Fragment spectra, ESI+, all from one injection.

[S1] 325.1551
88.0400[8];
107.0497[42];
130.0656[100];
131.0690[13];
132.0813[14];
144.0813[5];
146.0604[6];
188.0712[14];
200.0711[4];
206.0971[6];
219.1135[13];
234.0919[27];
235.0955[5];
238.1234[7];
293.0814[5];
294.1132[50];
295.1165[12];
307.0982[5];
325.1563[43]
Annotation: Ion C19H21N2O3+, likely [M+H]+ of C19H20N2O3; structure open. Retention time: 9.4 min.
Peak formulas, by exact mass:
88.0400 = C3H6NO2+
107.0497 = C7H7O+
130.0656 = C9H8N+
132.0813 = C9H10N+
144.0813 = C10H10N+
146.0604 = C9H8NO+
188.0712 = C11H10NO2+
200.0711 = C12H10NO2+
206.0971 = C15H12N+
219.1135 = C12H15N2O2+
234.0919 = C16H12NO+ (C3H9NO2 lost)
238.1234 = C16H16NO+ (C3H5NO2 lost)
294.1132 = C18H16NO3+ (CH5N lost)
325.1563 = C19H21N2O3+ precursor

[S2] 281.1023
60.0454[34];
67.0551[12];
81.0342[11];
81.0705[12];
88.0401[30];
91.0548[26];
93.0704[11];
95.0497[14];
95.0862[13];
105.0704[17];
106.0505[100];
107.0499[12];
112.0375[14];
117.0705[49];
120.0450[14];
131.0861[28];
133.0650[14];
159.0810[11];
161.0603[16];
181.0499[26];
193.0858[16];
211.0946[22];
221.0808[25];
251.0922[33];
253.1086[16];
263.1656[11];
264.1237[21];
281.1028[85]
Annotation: Composition C14H17O6+; not identified further. A better scan would help confirm this. Retention time: 9.4 min.
Chance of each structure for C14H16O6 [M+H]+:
0.06 COC(=O)C1=C2COCC2C2=C(COC2)C1C(=O)OC
0.05 Zhepeiresinol, COc1cc(C2OCC3C(=O)OCC32)cc(OC)c1O
0.89 something else
Peak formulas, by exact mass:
67.0551 = C5H7+
81.0342 = C5H5O+
81.0705 = C6H9+
91.0548 = C7H7+
93.0704 = C7H9+
95.0497 = C6H7O+
95.0862 = C7H11+
105.0704 = C8H9+
107.0499 = C7H7O+
117.0705 = C9H9+
131.0861 = C10H11+
133.0650 = C9H9O+
159.0810 = C11H11O+
161.0603 = C10H9O2+
181.0499 = C9H9O4+
251.0922 = C13H15O5+ (CH2O lost)
253.1086 = C13H17O5+ (CO lost)
281.1028 = C14H17O6+ precursor

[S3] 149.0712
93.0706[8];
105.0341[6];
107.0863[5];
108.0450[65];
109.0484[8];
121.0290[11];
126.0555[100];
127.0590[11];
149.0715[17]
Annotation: Best ion formula, uncertain: C8H9N2O+. Retention time: 9.4 min.

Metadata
Organism or sample type: Cyrtopodium glutiniferum
MS platform: Q Exactive Plus
Preparation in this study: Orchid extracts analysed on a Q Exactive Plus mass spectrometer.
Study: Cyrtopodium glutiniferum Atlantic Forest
